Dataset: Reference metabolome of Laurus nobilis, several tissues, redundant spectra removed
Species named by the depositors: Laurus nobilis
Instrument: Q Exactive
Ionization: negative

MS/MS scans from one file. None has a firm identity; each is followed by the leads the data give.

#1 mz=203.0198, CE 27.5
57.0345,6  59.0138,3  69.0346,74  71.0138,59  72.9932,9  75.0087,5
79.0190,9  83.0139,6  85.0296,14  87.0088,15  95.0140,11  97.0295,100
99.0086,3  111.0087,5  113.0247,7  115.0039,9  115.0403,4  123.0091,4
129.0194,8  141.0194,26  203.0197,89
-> Tentatively Daucic acid, O=C(O)C1=CC(O)C(O)C(C(=O)O)O1 (C7H8O7, [M-H]-).
Annotated peaks: 57.0345 C3H5O- | 69.0346 C4H5O- | 71.0138 C3H3O2- | 72.9932 C2HO3- | 75.0087 C2H3O3- | 79.0190 C5H3O- | 83.0139 C4H3O2- | 85.0296 C4H5O2- | 87.0088 C3H3O3- | 95.0140 C5H3O2- | 97.0295 C5H5O2- | 111.0087 C5H3O3- (loss of C2H4O4) | 113.0247 C5H5O3- (loss of C2H2O4) | 115.0039 C4H3O4- (loss of C3H4O3) | 129.0194 C5H5O4- (loss of C2H2O3) | 141.0194 C6H5O4- (loss of CH2O3) | 203.0197 precursor
Candidates for C7H8O7 [M-H]-, with the chance of each: Daucic acid, O=C(O)C1=CC(O)C(O)C(C(=O)O)O1: 0.62 | O=C(O)CC(O)C1OC(=O)C(O)=C1O: 0.04 | other: 0.34

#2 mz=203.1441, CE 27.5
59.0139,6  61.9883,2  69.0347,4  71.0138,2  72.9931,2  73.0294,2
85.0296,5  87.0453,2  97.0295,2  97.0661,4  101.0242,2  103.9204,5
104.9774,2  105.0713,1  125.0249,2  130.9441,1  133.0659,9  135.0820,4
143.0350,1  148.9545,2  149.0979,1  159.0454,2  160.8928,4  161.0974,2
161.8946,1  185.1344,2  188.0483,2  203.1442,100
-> Tentative composition C14H19O-.

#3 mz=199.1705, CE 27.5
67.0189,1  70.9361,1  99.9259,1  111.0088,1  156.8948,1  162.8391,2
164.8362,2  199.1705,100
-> C12H23O2-; most likely C12H24O2 as [M-H]-. No structure assigned.

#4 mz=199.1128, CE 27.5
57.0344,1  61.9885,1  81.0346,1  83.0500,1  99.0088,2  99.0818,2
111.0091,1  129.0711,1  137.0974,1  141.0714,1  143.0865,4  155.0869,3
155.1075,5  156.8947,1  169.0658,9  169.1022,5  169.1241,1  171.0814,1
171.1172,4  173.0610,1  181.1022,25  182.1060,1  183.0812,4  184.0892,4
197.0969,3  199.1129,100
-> C14H15O-; most likely C14H16O as [M-H]-. No structure assigned.
Annotated peaks: 57.0344 C3H5O- | 83.0500 C5H7O- | 99.0818 C6H11O- | 129.0711 C10H9- (loss of C4H6O) | 141.0714 C11H9- (loss of C3H6O) | 143.0865 C11H11- (loss of C3H4O) | 155.0869 C12H11- (loss of C2H4O) | 169.0658 C12H9O- (loss of C2H6) | 169.1022 C13H13- (loss of CH2O) | 171.0814 C12H11O- (loss of C2H4) | 181.1022 C14H13- (loss of H2O) | 183.0812 C13H11O- (loss of CH4) | 184.0892 C13H12O-• | 199.1129 precursor

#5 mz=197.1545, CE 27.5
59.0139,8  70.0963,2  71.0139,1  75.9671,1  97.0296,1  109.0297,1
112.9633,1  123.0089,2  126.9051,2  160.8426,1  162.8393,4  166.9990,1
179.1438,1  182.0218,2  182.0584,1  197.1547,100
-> Tentative composition C12H21O2-.

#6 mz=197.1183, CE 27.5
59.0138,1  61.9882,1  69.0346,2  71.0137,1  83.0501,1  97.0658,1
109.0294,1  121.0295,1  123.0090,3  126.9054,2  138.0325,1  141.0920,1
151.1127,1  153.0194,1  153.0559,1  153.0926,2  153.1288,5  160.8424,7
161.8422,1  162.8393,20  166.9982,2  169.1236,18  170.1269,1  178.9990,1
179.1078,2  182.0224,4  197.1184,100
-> Composition C11H17O3-; not identified further.

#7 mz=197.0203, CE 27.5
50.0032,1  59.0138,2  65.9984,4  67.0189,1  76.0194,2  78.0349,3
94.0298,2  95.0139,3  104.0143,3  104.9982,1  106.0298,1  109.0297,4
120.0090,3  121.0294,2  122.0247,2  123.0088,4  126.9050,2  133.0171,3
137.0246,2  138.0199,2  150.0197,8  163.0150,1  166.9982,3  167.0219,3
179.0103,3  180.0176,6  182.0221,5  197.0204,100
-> C7H5N2O5-; most likely C7H6N2O5 as [M-H]-. No structure assigned.
Annotated peaks: 50.0032 C3N- | 65.9984 C3NO- | 67.0189 C4H3O- | 78.0349 C5H4N- | 94.0298 C5H4NO- | 95.0139 C5H3O2- | 106.0298 C6H4NO- (loss of CHNO4) | 109.0297 C6H5O2- (loss of CN2O3) | 122.0247 C6H4NO2- (loss of CHNO3) | 138.0199 C6H4NO3- (loss of CHNO2) | 180.0176 C7H4N2O4-• | 197.0204 precursor

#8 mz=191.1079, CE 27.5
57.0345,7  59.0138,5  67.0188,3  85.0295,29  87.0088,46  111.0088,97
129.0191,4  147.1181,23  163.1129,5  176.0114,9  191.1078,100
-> Composition C12H15O2-; not identified further.

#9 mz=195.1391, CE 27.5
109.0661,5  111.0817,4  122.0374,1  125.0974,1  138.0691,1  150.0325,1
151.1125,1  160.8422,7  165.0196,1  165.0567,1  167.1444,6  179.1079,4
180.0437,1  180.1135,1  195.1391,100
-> Composition C12H19O2-; not identified further.
Annotated peaks: 109.0661 C7H9O- (loss of C5H10O) | 111.0817 C7H11O- (loss of C5H8O) | 125.0974 C8H13O- (loss of C4H6O) | 138.0691 C8H10O2-• | 151.1125 C10H15O- (loss of C2H4O) | 167.1444 C11H19O- (loss of CO) | 179.1079 C11H15O2- (loss of CH4) | 195.1391 precursor

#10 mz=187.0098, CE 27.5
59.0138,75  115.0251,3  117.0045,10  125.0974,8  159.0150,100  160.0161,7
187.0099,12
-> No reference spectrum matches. Formula: undetermined. Neutral losses: CO to 159.0150.

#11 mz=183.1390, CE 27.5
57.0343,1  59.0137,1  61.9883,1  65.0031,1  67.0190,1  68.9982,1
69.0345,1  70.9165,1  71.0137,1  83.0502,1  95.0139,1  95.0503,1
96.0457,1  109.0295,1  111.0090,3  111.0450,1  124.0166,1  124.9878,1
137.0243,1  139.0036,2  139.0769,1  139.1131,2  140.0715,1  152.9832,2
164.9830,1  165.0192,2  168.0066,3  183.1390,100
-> Tentative composition C11H19O2-.

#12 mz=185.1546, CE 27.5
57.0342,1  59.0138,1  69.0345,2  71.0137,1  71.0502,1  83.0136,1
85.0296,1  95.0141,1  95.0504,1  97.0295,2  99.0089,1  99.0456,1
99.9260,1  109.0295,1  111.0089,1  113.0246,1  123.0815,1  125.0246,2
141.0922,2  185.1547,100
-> C11H21O2-; most likely C11H22O2 as [M-H]-. No structure assigned.
Annotated peaks: 57.0342 C3H5O- | 59.0138 C2H3O2- | 69.0345 C4H5O- | 71.0137 C3H3O2- | 71.0502 C4H7O- | 85.0296 C4H5O2- | 95.0504 C6H7O- (loss of C5H14O) | 99.0456 C5H7O2- (loss of C6H14) | 123.0815 C8H11O- (loss of C3H10O) | 141.0922 C8H13O2- (loss of C3H8) | 185.1547 precursor

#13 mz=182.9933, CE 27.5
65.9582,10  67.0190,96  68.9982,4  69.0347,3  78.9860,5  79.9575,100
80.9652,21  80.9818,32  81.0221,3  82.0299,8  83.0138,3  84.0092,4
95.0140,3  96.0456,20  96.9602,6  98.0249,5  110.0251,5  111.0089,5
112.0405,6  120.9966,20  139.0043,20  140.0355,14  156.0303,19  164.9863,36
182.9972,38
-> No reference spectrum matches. Formula: undetermined. Neutral losses: CO2 to 139.0043.

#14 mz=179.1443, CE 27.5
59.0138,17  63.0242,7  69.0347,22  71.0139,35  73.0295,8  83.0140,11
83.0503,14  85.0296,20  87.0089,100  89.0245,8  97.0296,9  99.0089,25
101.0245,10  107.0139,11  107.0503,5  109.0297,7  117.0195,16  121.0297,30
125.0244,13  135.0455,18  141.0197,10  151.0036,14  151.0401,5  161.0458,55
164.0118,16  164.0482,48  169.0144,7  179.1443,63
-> Tentative composition C12H19O-. Some main peaks are unassigned, so the spectrum may be mixed.

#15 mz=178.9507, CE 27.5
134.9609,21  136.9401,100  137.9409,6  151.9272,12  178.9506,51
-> Likely inorganic or metal-containing ion.

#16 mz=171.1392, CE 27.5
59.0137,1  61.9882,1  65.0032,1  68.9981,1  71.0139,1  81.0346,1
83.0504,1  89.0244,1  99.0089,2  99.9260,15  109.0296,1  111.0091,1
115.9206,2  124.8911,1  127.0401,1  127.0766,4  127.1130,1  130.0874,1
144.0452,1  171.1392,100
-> C10H19O2-; most likely C10H20O2 as [M-H]-. No structure assigned.

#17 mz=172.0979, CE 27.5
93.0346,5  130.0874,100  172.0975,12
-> [M-H]- of C8H15NO3; a weak lead is N-acetyl-l-leucine, CC(=O)NC(CC(C)C)C(=O)O or something close to it. Likely class: Carboxylic acids and derivatives.
Annotated peaks: 93.0346 C6H5O- (loss of C2H9NO2) | 130.0874 C6H12NO2- (loss of C2H2O) | 172.0975 precursor
Candidates for C8H15NO3 [M-H]-, with the chance of each: N-acetyl-l-leucine, CC(=O)NC(CC(C)C)C(=O)O: 0.52 | N-Acetyl-allo-isoleucine, CCC(C)C(NC(C)=O)C(=O)O: 0.19 | other: 0.29

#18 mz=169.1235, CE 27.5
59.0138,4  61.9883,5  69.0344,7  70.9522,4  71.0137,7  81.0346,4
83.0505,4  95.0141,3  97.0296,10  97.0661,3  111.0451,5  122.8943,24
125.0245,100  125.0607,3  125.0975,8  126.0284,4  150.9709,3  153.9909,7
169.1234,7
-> Composition C10H17O2-; not identified further. Some main peaks are unassigned, so the spectrum may be mixed.

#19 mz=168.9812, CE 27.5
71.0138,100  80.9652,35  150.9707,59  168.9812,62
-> Likely 3-sulfolactic acid, O=C(O)C(O)CS(=O)(=O)O (C3H6O6S, [M-H]-).
Annotated peaks: 71.0138 C3H3O2- (loss of H2O4S) | 80.9652 HO3S- (loss of C3H4O3) | 150.9707 C3H3O5S- (loss of H2O) | 168.9812 precursor
Candidates for C3H6O6S [M-H]-, with the chance of each: 3-sulfolactic acid, O=C(O)C(O)CS(=O)(=O)O: 0.77 | other: 0.23
